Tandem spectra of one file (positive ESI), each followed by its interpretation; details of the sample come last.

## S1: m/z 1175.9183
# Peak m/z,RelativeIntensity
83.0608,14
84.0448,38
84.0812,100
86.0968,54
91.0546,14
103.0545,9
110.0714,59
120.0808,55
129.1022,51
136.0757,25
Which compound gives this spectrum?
Fragments with one fitting formula: 120.0808 C8H10N+, 110.0714 C5H8N3+, 103.0545 C8H7+, 91.0546 C7H7+, 86.0968 C5H12N+, 84.0812 C5H10N+, 84.0448 C4H6NO+, 83.0608 C4H7N2+. Commonly read as 120.0808 (phenylalanine immonium), 110.0714 (histidine immonium), 86.0968 (leucine or isoleucine immonium), though other structures fit. Eluted at 6.0 min.

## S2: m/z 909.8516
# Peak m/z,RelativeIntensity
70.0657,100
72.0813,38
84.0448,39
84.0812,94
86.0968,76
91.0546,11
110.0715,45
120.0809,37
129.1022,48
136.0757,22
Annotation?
Fragments with one fitting formula: 120.0809 C8H10N+, 110.0715 C5H8N3+, 91.0546 C7H7+, 86.0968 C5H12N+, 84.0812 C5H10N+, 84.0448 C4H6NO+, 72.0813 C4H10N+, 70.0657 C4H8N+. Commonly read as 120.0809 (phenylalanine immonium), 110.0715 (histidine immonium), 86.0968 (leucine or isoleucine immonium), though other structures fit. Eluted at 5.9 min.

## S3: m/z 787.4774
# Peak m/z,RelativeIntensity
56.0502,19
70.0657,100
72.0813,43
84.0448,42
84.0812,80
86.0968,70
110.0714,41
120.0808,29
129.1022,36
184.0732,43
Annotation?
Fragments with one fitting formula: 120.0808 C8H10N+, 110.0714 C5H8N3+, 86.0968 C5H12N+, 84.0812 C5H10N+, 84.0448 C4H6NO+, 72.0813 C4H10N+, 70.0657 C4H8N+, 56.0502 C3H6N+. Commonly read as 120.0808 (phenylalanine immonium), 110.0714 (histidine immonium), 84.0812 (lysine or pipecolate immonium), though other structures fit. Eluted at 6.0 min.

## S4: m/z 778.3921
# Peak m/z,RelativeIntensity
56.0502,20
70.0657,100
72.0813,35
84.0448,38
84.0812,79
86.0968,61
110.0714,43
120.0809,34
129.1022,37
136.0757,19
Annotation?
Fragments with one fitting formula: 120.0809 C8H10N+, 110.0714 C5H8N3+, 86.0968 C5H12N+, 84.0812 C5H10N+, 84.0448 C4H6NO+, 72.0813 C4H10N+, 70.0657 C4H8N+, 56.0502 C3H6N+. Commonly read as 120.0809 (phenylalanine immonium), 110.0714 (histidine immonium), 86.0968 (leucine or isoleucine immonium), though other structures fit. Eluted at 6.0 min.

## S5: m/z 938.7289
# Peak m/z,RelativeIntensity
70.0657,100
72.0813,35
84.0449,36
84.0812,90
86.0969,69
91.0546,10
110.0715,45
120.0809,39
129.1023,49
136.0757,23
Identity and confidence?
Fragments with one fitting formula: 120.0809 C8H10N+, 110.0715 C5H8N3+, 91.0546 C7H7+, 86.0969 C5H12N+, 84.0812 C5H10N+, 84.0449 C4H6NO+, 72.0813 C4H10N+, 70.0657 C4H8N+. Commonly read as 120.0809 (phenylalanine immonium), 110.0715 (histidine immonium), 86.0969 (leucine or isoleucine immonium), though other structures fit. Eluted at 6.0 min.

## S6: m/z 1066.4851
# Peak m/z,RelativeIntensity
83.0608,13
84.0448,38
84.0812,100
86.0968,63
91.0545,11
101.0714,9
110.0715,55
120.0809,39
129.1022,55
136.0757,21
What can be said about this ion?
Fragments with one fitting formula: 120.0809 C8H10N+, 110.0715 C5H8N3+, 101.0714 C4H9N2O+, 91.0545 C7H7+, 86.0968 C5H12N+, 84.0812 C5H10N+, 84.0448 C4H6NO+, 83.0608 C4H7N2+. Commonly read as 120.0809 (phenylalanine immonium), 110.0715 (histidine immonium), 86.0968 (leucine or isoleucine immonium), though other structures fit. Eluted at 6.0 min.

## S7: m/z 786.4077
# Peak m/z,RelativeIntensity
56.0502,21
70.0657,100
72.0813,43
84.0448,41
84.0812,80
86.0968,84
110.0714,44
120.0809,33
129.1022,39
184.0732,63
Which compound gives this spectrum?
Fragments with one fitting formula: 120.0809 C8H10N+, 110.0714 C5H8N3+, 86.0968 C5H12N+, 84.0812 C5H10N+, 84.0448 C4H6NO+, 72.0813 C4H10N+, 70.0657 C4H8N+, 56.0502 C3H6N+. Commonly read as 120.0809 (phenylalanine immonium), 110.0714 (histidine immonium), 84.0812 (lysine or pipecolate immonium), though other structures fit. Eluted at 6.0 min.

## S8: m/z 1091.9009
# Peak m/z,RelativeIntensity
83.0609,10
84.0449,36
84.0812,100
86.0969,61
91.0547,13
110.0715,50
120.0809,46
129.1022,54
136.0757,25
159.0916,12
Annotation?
Fragments with one fitting formula: 159.0916 C10H11N2+, 120.0809 C8H10N+, 110.0715 C5H8N3+, 91.0547 C7H7+, 86.0969 C5H12N+, 84.0812 C5H10N+, 84.0449 C4H6NO+, 83.0609 C4H7N2+. Commonly read as 120.0809 (phenylalanine immonium), 110.0715 (histidine immonium), 86.0969 (leucine or isoleucine immonium), though other structures fit. Eluted at 6.0 min.

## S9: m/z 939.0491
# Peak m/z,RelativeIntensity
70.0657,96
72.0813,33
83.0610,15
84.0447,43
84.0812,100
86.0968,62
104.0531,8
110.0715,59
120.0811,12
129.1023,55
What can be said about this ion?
Fragments with one fitting formula: 120.0811 C8H10N+, 110.0715 C5H8N3+, 86.0968 C5H12N+, 84.0812 C5H10N+, 84.0447 C4H6NO+, 83.0610 C4H7N2+, 72.0813 C4H10N+, 70.0657 C4H8N+. Commonly read as 110.0715 (histidine immonium), 86.0968 (leucine or isoleucine immonium), 84.0812 (lysine or pipecolate immonium), though other structures fit. Eluted at 6.2 min.

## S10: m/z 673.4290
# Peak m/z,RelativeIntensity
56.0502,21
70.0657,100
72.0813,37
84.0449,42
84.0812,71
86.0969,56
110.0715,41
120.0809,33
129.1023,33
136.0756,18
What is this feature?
Fragments with one fitting formula: 120.0809 C8H10N+, 110.0715 C5H8N3+, 86.0969 C5H12N+, 84.0812 C5H10N+, 84.0449 C4H6NO+, 72.0813 C4H10N+, 70.0657 C4H8N+, 56.0502 C3H6N+. Commonly read as 120.0809 (phenylalanine immonium), 110.0715 (histidine immonium), 86.0969 (leucine or isoleucine immonium), though other structures fit. Eluted at 6.0 min.

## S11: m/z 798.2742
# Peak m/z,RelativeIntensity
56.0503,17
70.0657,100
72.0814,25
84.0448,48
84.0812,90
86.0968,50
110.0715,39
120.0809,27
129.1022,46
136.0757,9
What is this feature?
Fragments with one fitting formula: 120.0809 C8H10N+, 110.0715 C5H8N3+, 86.0968 C5H12N+, 84.0812 C5H10N+, 84.0448 C4H6NO+, 72.0814 C4H10N+, 70.0657 C4H8N+, 56.0503 C3H6N+. Commonly read as 120.0809 (phenylalanine immonium), 110.0715 (histidine immonium), 86.0968 (leucine or isoleucine immonium), though other structures fit. Eluted at 6.2 min.

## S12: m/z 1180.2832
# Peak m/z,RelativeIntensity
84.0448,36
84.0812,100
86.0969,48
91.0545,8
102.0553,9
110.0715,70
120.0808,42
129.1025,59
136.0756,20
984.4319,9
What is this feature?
Fragments with one fitting formula: 120.0808 C8H10N+, 110.0715 C5H8N3+, 102.0553 C4H8NO2+, 91.0545 C7H7+, 86.0969 C5H12N+, 84.0812 C5H10N+, 84.0448 C4H6NO+. Commonly read as 120.0808 (phenylalanine immonium), 110.0715 (histidine immonium), 86.0969 (leucine or isoleucine immonium), though other structures fit. Eluted at 6.2 min.

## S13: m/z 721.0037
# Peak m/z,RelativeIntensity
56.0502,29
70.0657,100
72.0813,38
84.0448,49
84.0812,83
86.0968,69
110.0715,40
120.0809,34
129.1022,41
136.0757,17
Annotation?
Fragments with one fitting formula: 120.0809 C8H10N+, 110.0715 C5H8N3+, 86.0968 C5H12N+, 84.0812 C5H10N+, 84.0448 C4H6NO+, 72.0813 C4H10N+, 70.0657 C4H8N+, 56.0502 C3H6N+. Commonly read as 120.0809 (phenylalanine immonium), 110.0715 (histidine immonium), 84.0812 (lysine or pipecolate immonium), though other structures fit. Eluted at 6.0 min.

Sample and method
Organism: Mus musculus
Acquired on: Q Exactive Plus
Treatment: infected, benznidazole
Time: 17 days after infection
Health: acute Chagas disease
Material: oesophagus
Method: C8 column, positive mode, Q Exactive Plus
Strain: C3H/HeJ
Study: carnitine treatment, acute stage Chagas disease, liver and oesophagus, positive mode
